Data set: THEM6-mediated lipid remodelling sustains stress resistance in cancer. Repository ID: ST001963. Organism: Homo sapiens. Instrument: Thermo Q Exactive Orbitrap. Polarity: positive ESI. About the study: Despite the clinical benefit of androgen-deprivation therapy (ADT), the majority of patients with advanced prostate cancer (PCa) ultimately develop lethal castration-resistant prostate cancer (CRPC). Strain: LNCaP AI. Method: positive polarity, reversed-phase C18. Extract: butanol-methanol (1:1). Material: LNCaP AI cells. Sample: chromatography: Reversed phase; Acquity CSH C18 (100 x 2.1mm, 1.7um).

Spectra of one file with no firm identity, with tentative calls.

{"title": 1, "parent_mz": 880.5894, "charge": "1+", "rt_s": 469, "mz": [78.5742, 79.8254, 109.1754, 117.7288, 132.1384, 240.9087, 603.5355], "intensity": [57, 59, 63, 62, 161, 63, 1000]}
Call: Ion C45H87NO13P+, likely [M+NH4]+ of C45H83O13P; structure open. (p = 0.81).
Annotated peaks: 603.5355 C39H71O4+

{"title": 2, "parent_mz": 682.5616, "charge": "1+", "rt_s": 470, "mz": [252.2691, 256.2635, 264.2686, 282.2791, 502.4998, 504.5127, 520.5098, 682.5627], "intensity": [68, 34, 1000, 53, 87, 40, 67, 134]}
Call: Likely the lipid HexCer 34:1;O2 (C40H77NO8, [M+H-H2O]+). (p = 0.81).
Annotated peaks: 682.5627 C40H76NO7+ (precursor) | 520.5098 C34H66NO2+ | 502.4998 C34H64NO+ | 282.2791 C18H36NO+ | 264.2686 C18H34N+ | 252.2691 C17H34N+

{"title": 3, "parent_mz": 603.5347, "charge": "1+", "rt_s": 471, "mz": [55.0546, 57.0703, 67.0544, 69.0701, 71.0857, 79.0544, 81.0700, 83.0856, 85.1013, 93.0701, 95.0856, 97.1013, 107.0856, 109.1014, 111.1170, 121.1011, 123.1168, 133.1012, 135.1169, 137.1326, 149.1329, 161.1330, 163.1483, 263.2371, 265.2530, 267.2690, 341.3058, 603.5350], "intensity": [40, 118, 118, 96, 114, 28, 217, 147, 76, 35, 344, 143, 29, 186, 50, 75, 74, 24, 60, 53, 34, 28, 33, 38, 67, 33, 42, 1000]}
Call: Tentative composition C39H71O4+. (p = 0.81).
Annotated peaks: 603.5350 C39H71O4+ (precursor) | 341.3058 C21H41O3+ | 267.2690 C18H35O+ | 265.2530 C18H33O+ | 263.2371 C18H31O+ | 163.1483 C12H19+ | 161.1330 C12H17+ | 149.1329 C11H17+ | 137.1326 C10H17+ | 135.1169 C10H15+ | 133.1012 C10H13+ | 123.1168 C9H15+ | 121.1011 C9H13+ | 111.1170 C8H15+ | 109.1014 C8H13+ | 107.0856 C8H11+ | 97.1013 C7H13+ | 95.0856 C7H11+ | 93.0701 C7H9+ | 85.1013 C6H13+ | 83.0856 C6H11+ | 81.0700 C6H9+ | 79.0544 C6H7+ | 71.0857 C5H11+ | 69.0701 C5H9+ | 67.0544 C5H7+ | 57.0703 C4H9+ | 55.0546 C4H7+

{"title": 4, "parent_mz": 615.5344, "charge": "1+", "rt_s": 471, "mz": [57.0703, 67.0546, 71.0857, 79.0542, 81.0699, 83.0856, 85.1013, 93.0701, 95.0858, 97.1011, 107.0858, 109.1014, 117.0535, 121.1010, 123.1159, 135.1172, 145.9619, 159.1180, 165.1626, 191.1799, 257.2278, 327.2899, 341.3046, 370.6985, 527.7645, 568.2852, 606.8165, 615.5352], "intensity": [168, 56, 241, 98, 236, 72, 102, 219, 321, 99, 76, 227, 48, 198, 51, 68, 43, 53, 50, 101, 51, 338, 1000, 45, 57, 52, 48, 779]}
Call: Ranked ion formulas (unconfirmed): C40H71O4+ (91% of fragment height). If right, neutral C40H70O4, [M+H]+. Assuming C40H71O4+: assigned ions: 341.3046 C21H41O3+, 327.2899 C20H39O3+, 191.1799 C14H23+, 135.1172 C10H15+, 121.1010 C9H13+, 109.1014 C8H13+, 107.0858 C8H11+, 97.1011 C7H13+, 95.0858 C7H11+, 93.0701 C7H9+, 85.1013 C6H13+, 83.0856 C6H11+, 81.0699 C6H9+, 79.0542 C6H7+, 71.0857 C5H11+, 67.0546 C5H7+, 57.0703 C4H9+.

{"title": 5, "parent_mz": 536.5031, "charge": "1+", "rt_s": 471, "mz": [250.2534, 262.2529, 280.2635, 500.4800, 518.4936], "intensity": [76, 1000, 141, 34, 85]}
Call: Tentatively the lipid Cer 34:2;O2 (C34H65NO3, [M+H]+). (p = 0.53).
Annotated peaks: 518.4936 C34H64NO2+ loss of H2O | 280.2635 C18H34NO+ | 262.2529 C18H32N+ | 250.2534 C17H32N+

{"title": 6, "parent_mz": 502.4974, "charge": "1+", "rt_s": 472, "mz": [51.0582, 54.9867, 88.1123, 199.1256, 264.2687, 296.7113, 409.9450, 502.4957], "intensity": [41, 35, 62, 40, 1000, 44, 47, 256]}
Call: Tentative composition C34H64NO+. This ion alone may not settle the call. (p = 0.69).
Annotated peaks: 502.4957 C34H64NO+ (precursor) | 264.2687 C18H34N+ | 88.1123 C5H14N+

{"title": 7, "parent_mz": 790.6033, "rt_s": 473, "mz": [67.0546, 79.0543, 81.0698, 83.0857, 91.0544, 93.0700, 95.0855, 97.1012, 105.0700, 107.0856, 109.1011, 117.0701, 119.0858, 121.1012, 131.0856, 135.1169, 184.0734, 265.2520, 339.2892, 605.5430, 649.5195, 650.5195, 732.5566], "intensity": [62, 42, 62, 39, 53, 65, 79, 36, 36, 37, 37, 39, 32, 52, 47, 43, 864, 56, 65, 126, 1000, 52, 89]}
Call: Fragments with one fitting formula: 121.1012 C9H13+, 95.0855 C7H11+, 93.0700 C7H9+, 91.0544 C7H7+, 81.0698 C6H9+, 67.0546 C5H7+.

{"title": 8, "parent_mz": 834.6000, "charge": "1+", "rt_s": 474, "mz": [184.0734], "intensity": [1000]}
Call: Ion C48H85NO8P+, likely [M+H]+ of C48H84NO8P; structure open. Likely class: Glycerophospholipids. (p = 0.88).
Annotated peaks: 184.0734 C5H15NO4P+

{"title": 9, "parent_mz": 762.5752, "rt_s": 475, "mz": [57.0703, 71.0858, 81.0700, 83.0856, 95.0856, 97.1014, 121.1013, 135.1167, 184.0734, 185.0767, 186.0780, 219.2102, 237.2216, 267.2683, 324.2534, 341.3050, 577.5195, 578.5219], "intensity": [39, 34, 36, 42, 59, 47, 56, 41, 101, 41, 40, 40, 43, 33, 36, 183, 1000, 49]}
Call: Fragments with one fitting formula: 121.1013 C9H13+, 95.0856 C7H11+.

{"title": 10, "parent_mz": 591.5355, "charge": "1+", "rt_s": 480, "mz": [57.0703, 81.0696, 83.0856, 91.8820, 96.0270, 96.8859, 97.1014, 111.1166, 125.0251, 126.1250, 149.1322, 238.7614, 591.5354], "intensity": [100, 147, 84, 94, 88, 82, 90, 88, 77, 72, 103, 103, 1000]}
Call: Tentative composition C38H71O4+. (p = 0.75).
Structure candidates for C38H70O4 [M+H]+, most likely first: 19,20-dihydroxyoctatriaconta-9,29-diene-18,21-dione, CCCCCCCCC=CCCCCCCCC(=O)C(O)C(O)C(=O)CCCCCCCC=CCCCCCCCC (0.10) | CC(C)(C)CC(CC(C)(C)C)(OC(=O)CCC(=O)OC(CC(C)(C)C)(CC(C)(C)C)C1CCCCC1)C1CCCCC1 (0.10) | none of these (0.80)
Annotated peaks: 591.5354 C38H71O4+ (precursor) | 149.1322 C11H17+ | 111.1166 C8H15+ | 97.1014 C7H13+ | 83.0856 C6H11+ | 81.0696 C6H9+ | 57.0703 C4H9+

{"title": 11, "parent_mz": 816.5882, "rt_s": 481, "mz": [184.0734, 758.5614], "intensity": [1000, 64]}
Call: Ion C48H83NO7P+, likely [M+H]+ of C48H82NO7P; structure open. (p = 0.80).
Annotated peaks: 184.0734 C5H15NO4P+

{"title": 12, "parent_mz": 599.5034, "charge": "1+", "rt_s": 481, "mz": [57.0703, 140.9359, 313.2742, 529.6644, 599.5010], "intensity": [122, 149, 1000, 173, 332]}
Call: Tentative composition C37H68NaO4+. This ion alone may not settle the call. (p = 0.82).
Annotated peaks: 599.5010 C37H68NaO4+ (precursor) | 313.2742 C19H37O3+ | 57.0703 C4H9+

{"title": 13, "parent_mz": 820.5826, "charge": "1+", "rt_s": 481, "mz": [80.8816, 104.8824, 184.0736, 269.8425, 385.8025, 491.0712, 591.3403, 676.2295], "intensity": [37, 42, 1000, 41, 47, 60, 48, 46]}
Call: Tentative composition C47H83NO8P+. (p = 0.59).
Annotated peaks: 184.0736 C5H15NO4P+

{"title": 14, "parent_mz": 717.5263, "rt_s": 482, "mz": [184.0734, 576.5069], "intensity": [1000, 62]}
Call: Ion formula C39H75NO8P+; adduct and structure open. Likely class: Glycerophospholipids. The selected precursor is its M+1 isotope peak. (p = 0.97)

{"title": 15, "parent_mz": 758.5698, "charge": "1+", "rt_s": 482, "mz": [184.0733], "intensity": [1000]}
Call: Ion C42H81NO8P+, likely [M+H]+ of C42H80NO8P; structure open. Likely class: Glycerophospholipids. (p = 0.89).
Annotated peaks: 184.0733 C5H15NO4P+

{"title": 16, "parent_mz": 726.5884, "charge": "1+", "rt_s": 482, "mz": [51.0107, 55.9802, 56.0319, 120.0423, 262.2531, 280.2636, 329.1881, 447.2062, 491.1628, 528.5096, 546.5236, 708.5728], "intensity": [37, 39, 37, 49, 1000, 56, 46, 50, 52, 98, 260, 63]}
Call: Tentatively the lipid HexCer 36:2;O2 (C42H79NO8, [M+H]+). (p = 0.61).
Annotated peaks: 546.5236 C36H68NO2+ | 280.2636 C18H34NO+ | 262.2531 C18H32N+

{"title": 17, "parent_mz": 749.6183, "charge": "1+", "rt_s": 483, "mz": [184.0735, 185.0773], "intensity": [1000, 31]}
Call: Ranked ion formulas (unconfirmed): C41H86N2O7P+ (68% of fragment height). If right, neutral C41H85N2O7P, [M+H]+.

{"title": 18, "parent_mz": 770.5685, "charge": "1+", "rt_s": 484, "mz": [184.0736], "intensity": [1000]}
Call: Tentative composition C43H81NO8P+.
Annotated peaks: 184.0736 C5H15NO4P+

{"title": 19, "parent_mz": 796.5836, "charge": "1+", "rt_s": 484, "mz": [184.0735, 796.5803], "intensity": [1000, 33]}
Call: Ion C45H83NO8P+, likely [M+H]+ of C45H82NO8P; structure open. A better scan would help confirm this. (p = 0.76).
Annotated peaks: 796.5803 C45H83NO8P+ (precursor) | 184.0735 C5H15NO4P+
